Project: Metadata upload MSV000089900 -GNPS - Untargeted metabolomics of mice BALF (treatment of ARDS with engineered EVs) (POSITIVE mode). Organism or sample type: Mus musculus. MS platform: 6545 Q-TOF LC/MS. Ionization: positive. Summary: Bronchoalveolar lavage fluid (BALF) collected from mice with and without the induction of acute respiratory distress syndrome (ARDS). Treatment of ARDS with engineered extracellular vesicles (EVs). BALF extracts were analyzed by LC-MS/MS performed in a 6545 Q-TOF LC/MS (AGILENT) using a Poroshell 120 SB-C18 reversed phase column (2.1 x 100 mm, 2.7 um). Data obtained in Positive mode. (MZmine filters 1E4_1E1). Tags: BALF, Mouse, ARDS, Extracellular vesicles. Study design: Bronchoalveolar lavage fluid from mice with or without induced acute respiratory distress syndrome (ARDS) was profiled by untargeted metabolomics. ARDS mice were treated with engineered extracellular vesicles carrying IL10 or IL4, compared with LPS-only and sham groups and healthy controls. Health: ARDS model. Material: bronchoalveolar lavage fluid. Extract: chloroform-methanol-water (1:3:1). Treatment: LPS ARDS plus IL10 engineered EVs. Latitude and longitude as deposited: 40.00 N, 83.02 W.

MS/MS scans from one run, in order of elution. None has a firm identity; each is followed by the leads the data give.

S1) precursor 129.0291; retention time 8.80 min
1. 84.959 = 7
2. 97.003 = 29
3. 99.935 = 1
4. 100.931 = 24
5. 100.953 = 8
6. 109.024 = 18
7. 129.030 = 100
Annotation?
Reads as inorganic or metal-containing ion. A better scan would help confirm this. Confidence 0.65.

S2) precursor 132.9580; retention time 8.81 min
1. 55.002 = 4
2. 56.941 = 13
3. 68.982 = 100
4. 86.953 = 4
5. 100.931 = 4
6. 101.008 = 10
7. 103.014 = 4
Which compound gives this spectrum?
Reads as inorganic or metal-containing ion. Confidence 0.80.

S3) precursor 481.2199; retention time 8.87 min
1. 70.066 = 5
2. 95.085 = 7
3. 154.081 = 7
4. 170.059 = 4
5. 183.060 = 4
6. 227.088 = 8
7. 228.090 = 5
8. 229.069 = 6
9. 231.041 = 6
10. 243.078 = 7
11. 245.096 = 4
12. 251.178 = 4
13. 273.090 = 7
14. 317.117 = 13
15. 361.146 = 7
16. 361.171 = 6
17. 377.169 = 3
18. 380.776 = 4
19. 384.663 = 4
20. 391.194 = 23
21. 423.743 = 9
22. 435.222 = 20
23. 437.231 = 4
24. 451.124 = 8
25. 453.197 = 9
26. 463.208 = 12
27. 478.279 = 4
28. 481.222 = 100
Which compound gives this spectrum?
Losses from the precursor: H2O to 463.208, CO2 to 437.231.

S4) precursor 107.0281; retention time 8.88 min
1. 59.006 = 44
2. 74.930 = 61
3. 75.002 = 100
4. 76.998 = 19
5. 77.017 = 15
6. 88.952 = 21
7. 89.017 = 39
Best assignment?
Losses from the precursor: H2O to 89.017, CH2O to 77.017, CH4O to 75.002.

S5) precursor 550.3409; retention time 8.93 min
1. 73.031 = 13
2. 81.034 = 14 "C5H5O+"
3. 87.044 = 100 "C4H7O2+"
4. 88.048 = 18
5. 89.060 = 49 "C4H9O2+"
6. 95.047 = 5
7. 95.084 = 13 "C7H11+"
8. 101.058 = 6 "C5H9O2+"
9. 113.060 = 17 "C6H9O2+"
10. 117.089 = 6
11. 131.070 = 15 "C6H11O3+"
12. 131.082 = 10
13. 133.085 = 18 "C6H13O3+"
14. 157.081 = 8
15. 177.111 = 9 "C8H17O4+"
16. 201.109 = 12
17. 206.101 = 7 "C8H16NO5+"
18. 219.122 = 23 "C10H19O5+"
19. 245.136 = 8 "C12H21O5+"
20. 263.164 = 6 "C16H23O3+"
21. 373.224 = 5
22. 388.737 = 5
23. 395.227 = 14
24. 453.293 = 5
25. 465.371 = 12
26. 477.245 = 6
27. 478.713 = 5
28. 537.326 = 7
Identity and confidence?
Best ion formula, uncertain: C23H52NO13+. A better scan would help confirm this. Confidence 0.73.
Chance of each structure for C23H48O13 [M+NH4]+: COC(O)COCCOCCOCCOCCOCCOCCOCCOCCOCCOCCO 0.12; OCCOCCOCCOCC(COCCOCCO)(COCCOCCO)COCCOCCO 0.03; other 0.85

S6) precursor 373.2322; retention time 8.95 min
1. 55.018 = 9 "C3H3O+"
2. 67.055 = 4 "C5H7+"
3. 100.112 = 11 "C6H14N+"
4. 127.074 = 5 "C7H11O2+"
5. 128.068 = 6
6. 134.087 = 4
7. 140.068 = 5 "C7H10NO2+"
8. 182.154 = 11 "C11H20NO+"
9. 202.936 = 4
10. 209.162 = 7 "C12H21N2O+"
11. 210.148 = 100 "C12H20NO2+"
12. 213.085 = 4 "C9H13N2O4+"
13. 227.173 = 5 "C12H23N2O2+"
14. 228.158 = 42 "C12H22NO3+"
15. 277.003 = 9
16. 298.132 = 7
17. 337.211 = 14 "C18H29N2O4+ loss of 2 H2O"
18. 355.222 = 29 "C18H31N2O5+ loss of H2O"
19. 373.234 = 10 "C18H33N2O6+ (precursor)"
Identity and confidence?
[M+H]+ of C18H32N2O6; best candidate, uncertain: O=C(O)CCCCC(=O)NCCCCCCNC(=O)CCCCC(=O)O. Confidence 0.64.
Chance of each structure for C18H32N2O6 [M+H]+: O=C(O)CCCCC(=O)NCCCCCCNC(=O)CCCCC(=O)O 0.64; CC1(C)OC(=O)N(CCCCCCN2C(=O)OC(C)(C)C2(C)O)C1(C)O 0.04; other 0.32

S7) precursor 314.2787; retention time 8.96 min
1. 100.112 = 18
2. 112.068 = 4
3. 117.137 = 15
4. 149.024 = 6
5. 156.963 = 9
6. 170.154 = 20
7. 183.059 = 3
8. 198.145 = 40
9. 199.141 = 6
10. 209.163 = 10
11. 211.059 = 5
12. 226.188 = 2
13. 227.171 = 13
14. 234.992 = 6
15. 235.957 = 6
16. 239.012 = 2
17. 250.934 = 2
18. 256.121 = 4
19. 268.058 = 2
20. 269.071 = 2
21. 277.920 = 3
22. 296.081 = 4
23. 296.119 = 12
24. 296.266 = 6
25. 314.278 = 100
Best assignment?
Composition C17H36N3O2+; not identified further. A better scan would help confirm this.

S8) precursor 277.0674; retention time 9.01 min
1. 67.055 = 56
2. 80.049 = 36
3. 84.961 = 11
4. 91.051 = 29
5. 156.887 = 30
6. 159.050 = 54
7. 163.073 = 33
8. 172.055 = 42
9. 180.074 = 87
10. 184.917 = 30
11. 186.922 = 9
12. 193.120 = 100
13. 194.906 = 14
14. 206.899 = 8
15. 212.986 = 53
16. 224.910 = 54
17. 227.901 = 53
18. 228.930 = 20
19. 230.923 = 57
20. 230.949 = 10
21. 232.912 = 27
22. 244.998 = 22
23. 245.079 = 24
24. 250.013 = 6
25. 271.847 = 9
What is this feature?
Best ion formula, uncertain: C12H14NaO6+. Another ion of the same compound would help confirm this. Some main peaks are unassigned, so the spectrum may be mixed.

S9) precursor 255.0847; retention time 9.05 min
1. 85.012 = 3
2. 181.156 = 3
3. 193.049 = 67 "C10H9O4+ loss of C2H6O2"
4. 196.903 = 6
5. 222.930 = 5
6. 223.028 = 3
7. 223.074 = 6
8. 238.836 = 5
9. 239.049 = 5
10. 255.086 = 100 "C12H15O6+ (precursor)"
Best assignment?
C12H15O6+; most likely C12H14O6 as [M+H]+. No structure assigned. A better scan would help confirm this. Confidence 0.77.
Chance of each structure for C12H14O6 [M+H]+: Bis(2-Hydroxyethyl) terephthalate, O=C(OCCO)c1ccc(C(=O)OCCO)cc1 0.10; bis(2-hydroxyethyl) benzene-1,2-dicarboxylate, O=C(OCCO)c1ccccc1C(=O)OCCO 0.07; bis(methoxymethyl) benzene-1,2-dicarboxylate, COCOC(=O)c1ccccc1C(=O)OCOC 0.03; other 0.80

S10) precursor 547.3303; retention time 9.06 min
1. 73.028 = 6 "C3H5O2+"
2. 73.065 = 6 "C4H9O+"
3. 87.044 = 7 "C4H7O2+"
4. 89.059 = 100 "C4H9O2+"
5. 133.086 = 70 "C6H13O3+"
6. 175.100 = 5
7. 177.112 = 10 "C8H17O4+"
What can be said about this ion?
[M+H]+ of C24H50O13; probably dodecaethylene glycol, OCCOCCOCCOCCOCCOCCOCCOCCOCCOCCOCCOCCO or a near isomer. Likely class: Organooxygen compounds. Confidence 0.79.
Chance of each structure for C24H50O13 [M+H]+: dodecaethylene glycol, OCCOCCOCCOCCOCCOCCOCCOCCOCCOCCOCCOCCO 0.41; other 0.59

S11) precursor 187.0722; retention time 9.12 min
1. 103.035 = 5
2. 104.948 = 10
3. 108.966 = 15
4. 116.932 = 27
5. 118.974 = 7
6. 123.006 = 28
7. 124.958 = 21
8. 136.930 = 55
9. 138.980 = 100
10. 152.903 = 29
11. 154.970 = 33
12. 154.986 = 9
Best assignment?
Best ion formula, uncertain: C10H12NaO2+. Another ion of the same compound would help confirm this. Some main peaks are unassigned, so the spectrum may be mixed.

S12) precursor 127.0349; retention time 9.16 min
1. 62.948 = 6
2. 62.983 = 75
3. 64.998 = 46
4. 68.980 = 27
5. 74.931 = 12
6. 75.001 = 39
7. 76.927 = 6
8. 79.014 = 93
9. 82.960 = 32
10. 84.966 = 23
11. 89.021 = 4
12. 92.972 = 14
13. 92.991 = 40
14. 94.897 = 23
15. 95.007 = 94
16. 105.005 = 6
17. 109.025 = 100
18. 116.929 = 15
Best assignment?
Likely magnesium adduct ion: MgC3H7N2O2+. A better scan would help confirm this. Confidence 0.67.

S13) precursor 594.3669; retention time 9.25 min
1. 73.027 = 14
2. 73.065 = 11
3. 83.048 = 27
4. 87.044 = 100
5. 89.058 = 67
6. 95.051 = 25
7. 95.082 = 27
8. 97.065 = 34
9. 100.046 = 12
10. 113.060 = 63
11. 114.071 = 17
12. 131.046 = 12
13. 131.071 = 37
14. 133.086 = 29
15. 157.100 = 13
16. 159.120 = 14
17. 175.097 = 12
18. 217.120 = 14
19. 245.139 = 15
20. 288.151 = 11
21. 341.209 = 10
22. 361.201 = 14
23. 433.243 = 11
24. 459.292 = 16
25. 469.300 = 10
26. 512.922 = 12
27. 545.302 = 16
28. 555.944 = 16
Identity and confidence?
Unknown.

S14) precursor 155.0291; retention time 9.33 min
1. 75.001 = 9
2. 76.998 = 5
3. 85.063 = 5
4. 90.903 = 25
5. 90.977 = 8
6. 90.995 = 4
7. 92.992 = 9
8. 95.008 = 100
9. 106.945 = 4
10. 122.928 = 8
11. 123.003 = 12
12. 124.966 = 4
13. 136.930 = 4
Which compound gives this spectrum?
Losses from the precursor: CH4O to 123.003, C2H4O2 to 95.008.

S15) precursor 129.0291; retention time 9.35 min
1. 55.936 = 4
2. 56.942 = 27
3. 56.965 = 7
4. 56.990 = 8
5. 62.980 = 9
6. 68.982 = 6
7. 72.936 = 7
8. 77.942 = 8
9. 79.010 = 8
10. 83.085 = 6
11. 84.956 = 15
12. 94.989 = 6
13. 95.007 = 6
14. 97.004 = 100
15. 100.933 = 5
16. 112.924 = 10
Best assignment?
Reads as inorganic or metal-containing ion. A better scan would help confirm this. Confidence 0.70.

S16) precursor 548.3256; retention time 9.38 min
1. 73.028 = 77 "C3H5O2+"
2. 87.045 = 5 "C4H7O2+"
3. 89.059 = 100 "C4H9O2+"
4. 97.022 = 5
5. 133.085 = 92 "C6H13O3+"
6. 145.100 = 4 "C11H13+"
7. 177.112 = 21 "C8H17O4+"
8. 205.106 = 16 "C9H17O5+"
9. 271.167 = 5 "C18H23O2+"
10. 353.219 = 4
What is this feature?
C23H50NO13+; most likely C23H46O13 as [M+NH4]+. No structure assigned. Likely class: Carboxylic acids and derivatives. Confidence 0.86.
Chance of each structure for C23H46O13 [M+NH4]+: O=COCCOCCOCCOCCOCCOCCOCCOCCOCCOCCOCCO (in silico) 0.20; other 0.80

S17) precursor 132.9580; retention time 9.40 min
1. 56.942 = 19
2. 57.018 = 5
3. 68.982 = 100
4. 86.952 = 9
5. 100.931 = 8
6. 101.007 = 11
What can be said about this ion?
Reads as inorganic or metal-containing ion. Confidence 0.80.

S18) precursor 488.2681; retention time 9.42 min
1. 73.028 = 100 "C3H5O2+"
2. 89.060 = 27 "C4H9O2+"
3. 117.053 = 5 "C5H9O3+"
4. 133.085 = 50 "C6H13O3+"
5. 177.111 = 9 "C8H17O4+"
6. 205.106 = 8 "C9H17O5+"
7. 221.136 = 5 "C10H21O5+"
8. 249.130 = 6 "C11H21O6+"
9. 383.112 = 4
10. 390.852 = 5
11. 425.699 = 5
12. 443.242 = 7
13. 488.270 = 4 "C20H42NO12+ (precursor)"
Best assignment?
Best ion formula, uncertain: C20H42NO12+. Confidence 0.59.
Chance of each structure for C20H38O12 [M+NH4]+: O=COCCOCCOCCOCCOCCOCCOCCOCCOCCOC=O (in silico) 0.12; O=C(O)CCOCCOCCOCCOCCOCCOCCOCCOCCC(=O)O 0.07; other 0.81

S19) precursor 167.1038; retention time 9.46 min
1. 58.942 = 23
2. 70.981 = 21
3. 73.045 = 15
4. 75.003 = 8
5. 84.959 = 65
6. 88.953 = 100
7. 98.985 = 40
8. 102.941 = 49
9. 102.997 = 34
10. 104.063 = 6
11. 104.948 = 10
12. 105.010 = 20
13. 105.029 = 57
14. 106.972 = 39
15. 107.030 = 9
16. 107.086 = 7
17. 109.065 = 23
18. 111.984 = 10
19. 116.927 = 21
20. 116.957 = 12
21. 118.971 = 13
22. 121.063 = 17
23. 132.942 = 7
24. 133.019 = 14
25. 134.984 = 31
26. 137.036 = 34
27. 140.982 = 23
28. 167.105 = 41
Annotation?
Composition C8H16NaO2+; not identified further. Another ion of the same compound would help confirm this. Some main peaks are unassigned, so the spectrum may be mixed.
